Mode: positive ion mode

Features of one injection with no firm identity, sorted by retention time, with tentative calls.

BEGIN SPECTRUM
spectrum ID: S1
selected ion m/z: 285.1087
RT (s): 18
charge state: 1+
148.0606 / 999 C5H10NO4+
123.0554 / 668 C6H7N2O+
137.0459 / 492
130.0500 / 339 C5H8NO3+
84.0446 / 268 C4H6NO+
102.0551 / 213 C4H8NO2+
88.0394 / 191 C3H6NO2+
85.0286 / 136 C4H5O2+
149.0643 / 105
71.0131 / 90 C3H3O2+
164.9187 / 85
87.0442 / 80 C4H7O2+
116.0706 / 78 C5H10NO2+
84.0809 / 76 C5H10N+
END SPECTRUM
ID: C12H17N2O6+; most likely C12H17N2O6 as [M]+. No structure assigned.
Structure candidates for C12H17N2O6 [M]+, most likely first: NC(=O)c1ccc[n+](C2OC(CO)C(O)C(O)C2O)c1 (in silico), p=0.21 | something else, p=0.79

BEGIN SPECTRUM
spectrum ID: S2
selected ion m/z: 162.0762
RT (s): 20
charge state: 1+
84.0446 / 999 C4H6NO+ (loss of C2H6O3)
116.0707 / 706 C5H10NO2+ (loss of CH2O2)
130.0500 / 319 C5H8NO3+ (loss of CH4O)
103.0390 / 235 C4H7O3+ (loss of C2H5NO)
60.0813 / 159 C3H10N+
145.0497 / 110 C6H9O4+ (loss of NH3)
56.0500 / 104 C3H6N+
162.0764 / 100 C6H12NO4+ (precursor)
98.0601 / 87 C5H8NO+ (loss of CH2O2 + H2O)
102.0551 / 75 C4H8NO2+ from *CCC(N)C(=O)O
85.0286 / 70 C4H5O2+ (loss of C2H7NO2)
102.0914 / 69
120.0656 / 43 C4H10NO3+ (loss of C2H2O)
74.0603 / 36
END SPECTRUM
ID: Likely Glutamic acid gamma methyl ester, COC(=O)CCC(N)C(=O)O (C6H11NO4, [M+H]+).
Structure candidates for C6H11NO4 [M+H]+, most likely first: Glutamic acid gamma methyl ester, COC(=O)CCC(N)C(=O)O, p=0.86 | something else, p=0.14

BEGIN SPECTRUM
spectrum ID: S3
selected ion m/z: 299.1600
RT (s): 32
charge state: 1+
299.1597 / 999 C14H23N2O5+ (precursor)
253.1547 / 345 C13H21N2O3+ (loss of CH2O2)
70.0655 / 214 C4H8N+
276.0753 / 210
222.0765 / 186 C11H12NO4+ (loss of C3H11NO)
84.0809 / 176 C5H10N+
264.0870 / 161
187.1077 / 151 C8H15N2O3+
194.0816 / 102 C10H12NO3+
152.0570 / 98
86.0967 / 84 C5H12N+
246.0764 / 78
239.1027 / 70 C11H15N2O4+ (loss of C3H8O)
221.0926 / 67 C11H13N2O3+ (loss of C3H10O2)
END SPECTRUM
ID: Ion formula probably C14H23N2O5+.

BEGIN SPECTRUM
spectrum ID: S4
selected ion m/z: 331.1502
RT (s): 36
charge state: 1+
86.0966 / 999 C5H12N+
253.1184 / 400 C12H17N2O4+ (loss of C2H6O3)
70.0655 / 369 C4H8N+
72.0812 / 335 C4H10N+
84.0809 / 286 C5H10N+
215.1387 / 239 C10H19N2O3+
194.0811 / 225 C10H12NO3+
185.1651 / 222 C10H21N2O+
97.0761 / 211 C5H9N2+
149.0601 / 178 C9H9O2+
295.1283 / 173 C14H19N2O5+ (loss of 2 H2O)
209.1290 / 168 C11H17N2O2+
90.0549 / 152 C3H8NO2+
210.1125 / 149 C11H16NO3+
END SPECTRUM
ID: Ion formula probably C14H23N2O7+.

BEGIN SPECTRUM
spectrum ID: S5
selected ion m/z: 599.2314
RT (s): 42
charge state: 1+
138.0550 / 999 C7H8NO2+
204.0871 / 913 C8H14NO5+
126.0551 / 643 C6H8NO2+
186.0762 / 399 C8H12NO4+
168.0659 / 297 C8H10NO3+
144.0656 / 110 C6H10NO3+
136.0621 / 102
454.3275 / 60
328.2452 / 60
78.8868 / 50
END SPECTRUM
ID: Ion formula probably C23H39N2O16+. Likely class: Organooxygen compounds.

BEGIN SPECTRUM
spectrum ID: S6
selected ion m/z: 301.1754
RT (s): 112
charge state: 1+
301.1754 / 999 C14H25N2O5+ (precursor)
86.0966 / 512 C5H12N+
100.0507 / 444
255.1706 / 347 C13H23N2O3+ (loss of CH2O2)
72.0810 / 212 C4H10N+
84.0810 / 153 C5H10N+
70.0655 / 135 C4H8N+
237.1598 / 102 C13H21N2O2+ (loss of CH2O2 + H2O)
157.1345 / 85 C8H17N2O+
89.0599 / 73 C4H9O2+
217.9331 / 67
130.8461 / 66
83.0493 / 66 C5H7O+
145.0766 / 66 C9H9N2+
END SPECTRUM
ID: Ion formula probably C14H25N2O5+.

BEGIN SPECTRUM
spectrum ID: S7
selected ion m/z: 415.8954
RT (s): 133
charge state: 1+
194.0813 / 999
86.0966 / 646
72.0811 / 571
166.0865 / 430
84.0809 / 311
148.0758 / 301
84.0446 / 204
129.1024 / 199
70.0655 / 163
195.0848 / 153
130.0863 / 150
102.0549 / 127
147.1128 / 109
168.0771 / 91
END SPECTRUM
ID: By mass alone: 147.1128 C6H15N2O2+, 130.0863 C6H12NO2+, 129.1024 C6H13N2O+, 102.0549 C4H8NO2+, 86.0966 C5H12N+, 84.0809 C5H10N+, 84.0446 C4H6NO+, 72.0811 C4H10N+, 70.0655 C4H8N+.

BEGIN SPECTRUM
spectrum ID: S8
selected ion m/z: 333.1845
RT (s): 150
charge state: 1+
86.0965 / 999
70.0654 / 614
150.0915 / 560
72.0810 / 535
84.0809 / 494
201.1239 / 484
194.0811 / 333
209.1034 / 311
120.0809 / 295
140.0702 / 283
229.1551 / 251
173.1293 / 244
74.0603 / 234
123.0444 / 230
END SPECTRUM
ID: By mass alone: 123.0444 C7H7O2+, 120.0809 C8H10N+, 86.0965 C5H12N+, 84.0809 C5H10N+, 74.0603 C3H8NO+, 72.0810 C4H10N+, 70.0654 C4H8N+. Candidate ion formulas, none certain: C15H29N2O4S+, score 0.20.

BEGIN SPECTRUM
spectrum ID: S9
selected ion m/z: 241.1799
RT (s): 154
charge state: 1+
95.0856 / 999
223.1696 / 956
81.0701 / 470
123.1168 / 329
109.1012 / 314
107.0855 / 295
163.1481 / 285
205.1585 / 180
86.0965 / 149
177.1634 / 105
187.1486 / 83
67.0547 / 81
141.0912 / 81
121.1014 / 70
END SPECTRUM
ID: Mass differences fit H2O to 223.1696, 2 H2O to 205.1585, CH2O2 + H2O to 177.1634. By mass alone: 163.1481 C12H19+, 141.0912 C8H13O2+, 123.1168 C9H15+, 121.1014 C9H13+, 109.1012 C8H13+, 107.0855 C8H11+, 95.0856 C7H11+, 81.0701 C6H9+, 67.0547 C5H7+.

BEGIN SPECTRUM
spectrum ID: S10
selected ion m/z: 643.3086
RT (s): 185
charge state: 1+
199.1442 / 999 C10H19N2O2+
72.0811 / 914 C4H10N+
86.0965 / 861 C5H12N+
171.1491 / 710 C9H19N2O+
120.0808 / 374 C8H10N+
298.2118 / 356 C15H28N3O3+
70.0655 / 348 C4H8N+
319.1646 / 252 C17H23N2O4+
136.0760 / 199 C8H10NO+
129.1022 / 185 C6H13N2O+
84.0809 / 182 C5H10N+
180.1022 / 182 C10H14NO2+
425.2757 / 177
256.1656 / 165 C12H22N3O3+
END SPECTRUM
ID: C31H43N6O9+; most likely C31H42N6O9 as [M+H]+. No structure assigned. A better scan would help confirm this.

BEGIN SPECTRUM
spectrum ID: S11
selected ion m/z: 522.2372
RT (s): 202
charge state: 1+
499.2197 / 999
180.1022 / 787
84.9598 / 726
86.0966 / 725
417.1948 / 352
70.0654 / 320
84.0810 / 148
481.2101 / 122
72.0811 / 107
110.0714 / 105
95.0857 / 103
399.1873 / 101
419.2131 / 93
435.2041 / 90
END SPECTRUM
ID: By mass alone: 110.0714 C5H8N3+, 95.0857 C7H11+, 86.0966 C5H12N+, 84.0810 C5H10N+, 72.0811 C4H10N+, 70.0654 C4H8N+.

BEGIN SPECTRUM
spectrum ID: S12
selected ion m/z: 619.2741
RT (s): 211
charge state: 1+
140.0706 / 999 C7H10NO2+
148.0757 / 887 C9H10NO+
287.1388 / 858 C16H19N2O3+
289.1551 / 576 C16H21N2O3+
86.0964 / 378 C5H12N+
72.0812 / 257 C4H10N+
180.1017 / 217 C10H14NO2+
84.0810 / 215 C5H10N+
70.0656 / 206 C4H8N+
120.0809 / 176 C8H10N+
122.0602 / 150 C7H8NO+
159.1131 / 88 C7H15N2O2+
110.0712 / 71 C5H8N3+
392.2010 / 68 C28H26NO+
END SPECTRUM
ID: C33H39N4O8+; most likely C33H38N4O8 as [M+H]+. No structure assigned. Likely class: Tetrapyrroles and derivatives.
Structure candidates for C33H38N4O8 [M+H]+, most likely first: C=CC1=C(C)C(Cc2[nH]c(C3c4[nH]c(CC5NC(=O)C(C)=C5CCO)c(C)c4C(=O)C3C(=O)O)c(CCC(=O)O)c2C)NC1=O (in silico), p=0.19 | something else, p=0.81

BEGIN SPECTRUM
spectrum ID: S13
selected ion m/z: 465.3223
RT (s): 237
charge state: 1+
308.1126 / 999
271.2057 / 384 C19H27O+
81.0700 / 233 C6H9+
287.1999 / 221 C19H27O2+
251.1787 / 220 C19H23+
99.0807 / 216 C6H11O+
290.1020 / 206
216.1032 / 203
262.1071 / 197
429.2994 / 194 C27H41O4+ (loss of 2 H2O)
95.0857 / 180 C7H11+
109.0649 / 178 C7H9O+
411.2899 / 170 C27H39O3+ (loss of 3 H2O)
145.1014 / 170 C11H13+
END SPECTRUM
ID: Ion formula probably C27H45O6+.

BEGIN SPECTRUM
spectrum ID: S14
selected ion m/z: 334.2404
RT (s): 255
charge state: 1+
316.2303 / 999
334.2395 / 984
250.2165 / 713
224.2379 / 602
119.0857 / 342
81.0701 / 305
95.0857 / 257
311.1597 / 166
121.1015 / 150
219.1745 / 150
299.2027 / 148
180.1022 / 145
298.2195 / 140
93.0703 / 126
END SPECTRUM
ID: Mass differences fit H2O to 316.2303, H2O + NH3 to 299.2027, 2 H2O to 298.2195. Candidate ion formulas, none certain: C17H36NO3S+, score 0.63. Top candidate: [M+H]+ of C17H35NO3S. Under C17H36NO3S+: peaks explained: 316.2303 C17H34NO2S+, 299.2027 C17H31O2S+, 298.2195 C17H32NOS+, 250.2165 C16H28NO+, 224.2379 C15H30N+, 219.1745 C15H23O+, 121.1015 C9H13+, 119.0857 C9H11+, 95.0857 C7H11+, 93.0703 C7H9+, 81.0701 C6H9+.

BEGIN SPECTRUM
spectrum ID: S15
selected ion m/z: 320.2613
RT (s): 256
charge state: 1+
302.2502 / 999 C17H36NOS+ (loss of H2O)
320.2611 / 839 C17H38NO2S+ (precursor)
254.2481 / 515 C16H32NO+ (loss of CH6OS)
95.0855 / 434 C7H11+
81.0700 / 405 C6H9+
109.1011 / 256 C8H13+
124.0756 / 251
284.2402 / 243 C17H34NS+ (loss of 2 H2O)
236.2373 / 242 C16H30N+ (loss of CH8O2S)
177.0545 / 233
194.1173 / 217
67.0546 / 126 C5H7+
135.1168 / 107 C10H15+
83.0856 / 107 C6H11+
END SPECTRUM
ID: Ion formula probably C17H38NO2S+.

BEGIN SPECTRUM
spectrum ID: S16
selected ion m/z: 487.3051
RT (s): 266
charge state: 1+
196.0970 / 999
149.0962 / 697 C10H13O+
185.1331 / 250 C14H17+
487.3054 / 237 C29H43O6+ (precursor)
159.1167 / 233 C12H15+
95.0857 / 221 C7H11+
119.0856 / 209 C9H11+
173.1325 / 179 C13H17+
121.1012 / 167 C9H13+
441.2995 / 165 C28H41O4+ (loss of CH2O2)
161.1329 / 158 C12H17+
107.0858 / 153 C8H11+
147.1164 / 152 C11H15+
55.0548 / 152 C4H7+
END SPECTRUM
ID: Ion formula C29H43O6+; adduct and structure open.

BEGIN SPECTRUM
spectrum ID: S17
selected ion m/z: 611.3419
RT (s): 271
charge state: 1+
168.1021 / 999 C9H14NO2+
293.1855 / 517 C16H25N2O3+
150.0914 / 398 C9H12NO+
180.1020 / 189 C10H14NO2+
275.1750 / 177 C16H23N2O2+
108.0808 / 158 C7H10N+
166.0866 / 74 C9H12NO2+
294.1881 / 65
169.1054 / 60
126.0915 / 52 C7H12NO+
233.1648 / 33
167.0893 / 29
303.1696 / 28
151.0945 / 26
END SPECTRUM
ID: Ion formula probably C33H47N4O7+.

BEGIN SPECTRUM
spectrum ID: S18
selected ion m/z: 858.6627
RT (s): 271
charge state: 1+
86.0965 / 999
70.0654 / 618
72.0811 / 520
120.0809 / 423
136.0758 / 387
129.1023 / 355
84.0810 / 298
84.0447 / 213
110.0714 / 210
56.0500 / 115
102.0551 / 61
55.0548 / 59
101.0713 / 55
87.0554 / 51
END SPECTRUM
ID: By mass alone: 136.0758 C8H10NO+, 129.1023 C6H13N2O+, 120.0809 C8H10N+, 110.0714 C5H8N3+, 102.0551 C4H8NO2+, 101.0713 C4H9N2O+, 87.0554 C3H7N2O+, 86.0965 C5H12N+, 84.0810 C5H10N+, 84.0447 C4H6NO+, 72.0811 C4H10N+, 70.0654 C4H8N+, 56.0500 C3H6N+, 55.0548 C4H7+.

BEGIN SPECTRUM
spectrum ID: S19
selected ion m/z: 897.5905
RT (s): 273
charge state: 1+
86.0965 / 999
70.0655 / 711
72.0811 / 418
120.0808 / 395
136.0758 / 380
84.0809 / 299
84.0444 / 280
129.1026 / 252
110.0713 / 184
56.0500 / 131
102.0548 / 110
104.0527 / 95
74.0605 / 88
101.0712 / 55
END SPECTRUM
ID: By mass alone: 136.0758 C8H10NO+, 129.1026 C6H13N2O+, 120.0808 C8H10N+, 110.0713 C5H8N3+, 102.0548 C4H8NO2+, 101.0712 C4H9N2O+, 86.0965 C5H12N+, 84.0809 C5H10N+, 84.0444 C4H6NO+, 74.0605 C3H8NO+, 72.0811 C4H10N+, 70.0655 C4H8N+, 56.0500 C3H6N+.

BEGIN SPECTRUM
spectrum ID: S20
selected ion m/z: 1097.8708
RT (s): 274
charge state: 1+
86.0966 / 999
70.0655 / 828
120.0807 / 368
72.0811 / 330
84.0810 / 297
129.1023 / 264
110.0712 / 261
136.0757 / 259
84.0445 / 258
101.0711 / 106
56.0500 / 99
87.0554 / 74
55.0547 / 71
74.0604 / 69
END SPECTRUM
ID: By mass alone: 136.0757 C8H10NO+, 129.1023 C6H13N2O+, 120.0807 C8H10N+, 110.0712 C5H8N3+, 101.0711 C4H9N2O+, 87.0554 C3H7N2O+, 86.0966 C5H12N+, 84.0810 C5H10N+, 84.0445 C4H6NO+, 74.0604 C3H8NO+, 72.0811 C4H10N+, 70.0655 C4H8N+, 56.0500 C3H6N+, 55.0547 C4H7+.

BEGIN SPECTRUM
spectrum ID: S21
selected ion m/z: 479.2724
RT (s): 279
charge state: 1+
418.2596 / 999 C24H36NO5+ (loss of CH3NO2)
330.2055 / 891 C20H28NO3+
286.2164 / 595 C19H28NO+
123.0553 / 497 C6H7N2O+
462.2527 / 343
347.2334 / 334 C20H31N2O3+
126.0217 / 287
255.0982 / 266 C11H15N2O5+
84.0810 / 254 C5H10N+
81.0700 / 152 C6H9+
105.0704 / 128 C8H9+
119.0856 / 128 C9H11+
75.0265 / 122
312.1946 / 119 C20H26NO2+
END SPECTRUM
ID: Ion formula probably C25H39N2O7+.

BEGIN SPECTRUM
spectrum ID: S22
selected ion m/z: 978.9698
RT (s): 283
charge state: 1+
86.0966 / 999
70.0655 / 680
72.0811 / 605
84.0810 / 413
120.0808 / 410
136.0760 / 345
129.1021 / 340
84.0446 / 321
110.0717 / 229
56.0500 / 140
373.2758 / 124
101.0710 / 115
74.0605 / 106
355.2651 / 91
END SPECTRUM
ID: By mass alone: 136.0760 C8H10NO+, 120.0808 C8H10N+, 101.0710 C4H9N2O+, 86.0966 C5H12N+, 84.0810 C5H10N+, 84.0446 C4H6NO+, 74.0605 C3H8NO+, 72.0811 C4H10N+, 70.0655 C4H8N+, 56.0500 C3H6N+.

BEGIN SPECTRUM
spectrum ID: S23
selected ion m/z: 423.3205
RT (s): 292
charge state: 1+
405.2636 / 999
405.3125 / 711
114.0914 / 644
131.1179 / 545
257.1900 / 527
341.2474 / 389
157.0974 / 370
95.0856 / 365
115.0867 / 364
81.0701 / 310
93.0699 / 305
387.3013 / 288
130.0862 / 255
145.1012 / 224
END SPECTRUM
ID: By mass alone: 157.0974 C7H13N2O2+, 145.1012 C11H13+, 131.1179 C6H15N2O+, 130.0862 C6H12NO2+, 115.0867 C5H11N2O+, 114.0914 C6H12NO+, 95.0856 C7H11+, 93.0699 C7H9+, 81.0701 C6H9+.

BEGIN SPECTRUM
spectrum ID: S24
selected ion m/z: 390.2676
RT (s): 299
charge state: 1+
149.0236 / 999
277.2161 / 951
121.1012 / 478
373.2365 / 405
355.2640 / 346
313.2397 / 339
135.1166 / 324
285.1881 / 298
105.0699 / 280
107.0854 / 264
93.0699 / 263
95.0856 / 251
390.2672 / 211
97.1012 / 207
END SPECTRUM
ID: Candidate ion formulas, none certain: C20H40NO4S+, score 0.79. Top candidate: [M+H]+ of C20H39NO4S. Under C20H40NO4S+: peaks explained: 285.1881 C16H29O2S+, 277.2161 C18H29O2+, 135.1166 C10H15+, 121.1012 C9H13+, 107.0854 C8H11+, 105.0699 C8H9+, 97.1012 C7H13+, 95.0856 C7H11+, 93.0699 C7H9+.

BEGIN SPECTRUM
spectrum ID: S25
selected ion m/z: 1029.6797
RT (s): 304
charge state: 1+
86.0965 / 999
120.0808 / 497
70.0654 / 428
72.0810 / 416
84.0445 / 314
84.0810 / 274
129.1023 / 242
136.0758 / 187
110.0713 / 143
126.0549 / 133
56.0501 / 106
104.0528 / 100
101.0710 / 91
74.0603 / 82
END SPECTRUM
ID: By mass alone: 136.0758 C8H10NO+, 129.1023 C6H13N2O+, 126.0549 C6H8NO2+, 120.0808 C8H10N+, 110.0713 C5H8N3+, 101.0710 C4H9N2O+, 86.0965 C5H12N+, 84.0810 C5H10N+, 84.0445 C4H6NO+, 74.0603 C3H8NO+, 72.0810 C4H10N+, 70.0654 C4H8N+, 56.0501 C3H6N+.

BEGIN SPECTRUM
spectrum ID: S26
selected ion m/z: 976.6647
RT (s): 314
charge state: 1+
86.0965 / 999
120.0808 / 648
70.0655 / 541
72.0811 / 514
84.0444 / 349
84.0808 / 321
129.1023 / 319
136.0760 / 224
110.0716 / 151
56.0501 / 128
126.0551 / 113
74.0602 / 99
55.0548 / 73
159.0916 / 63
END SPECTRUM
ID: By mass alone: 159.0916 C10H11N2+, 136.0760 C8H10NO+, 129.1023 C6H13N2O+, 126.0551 C6H8NO2+, 120.0808 C8H10N+, 86.0965 C5H12N+, 84.0808 C5H10N+, 84.0444 C4H6NO+, 74.0602 C3H8NO+, 72.0811 C4H10N+, 70.0655 C4H8N+, 56.0501 C3H6N+, 55.0548 C4H7+.

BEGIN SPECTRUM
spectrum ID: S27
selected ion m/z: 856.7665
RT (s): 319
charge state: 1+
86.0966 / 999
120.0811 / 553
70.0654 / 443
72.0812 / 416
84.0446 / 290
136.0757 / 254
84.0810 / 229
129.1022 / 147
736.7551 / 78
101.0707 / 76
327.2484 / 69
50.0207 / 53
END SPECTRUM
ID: By mass alone: 136.0757 C8H10NO+, 129.1022 C6H13N2O+, 120.0811 C8H10N+, 101.0707 C4H9N2O+, 86.0966 C5H12N+, 84.0810 C5H10N+, 84.0446 C4H6NO+, 72.0812 C4H10N+, 70.0654 C4H8N+.

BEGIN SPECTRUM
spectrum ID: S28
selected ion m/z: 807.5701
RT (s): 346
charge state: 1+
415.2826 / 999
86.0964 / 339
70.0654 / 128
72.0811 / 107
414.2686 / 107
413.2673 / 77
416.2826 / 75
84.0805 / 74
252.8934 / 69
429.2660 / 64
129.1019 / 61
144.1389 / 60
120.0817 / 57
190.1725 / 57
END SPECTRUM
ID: By mass alone: 144.1389 C8H18NO+, 86.0964 C5H12N+, 84.0805 C5H10N+, 72.0811 C4H10N+, 70.0654 C4H8N+.

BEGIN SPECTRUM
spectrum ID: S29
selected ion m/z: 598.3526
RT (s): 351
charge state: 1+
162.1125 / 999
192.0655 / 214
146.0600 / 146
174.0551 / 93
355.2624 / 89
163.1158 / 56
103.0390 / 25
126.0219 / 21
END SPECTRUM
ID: By mass alone: 162.1125 C7H16NO3+. Candidate ion formulas, none certain: C30H52N3O7S+, score 0.44; C28H57NO8PS+, score 0.25.
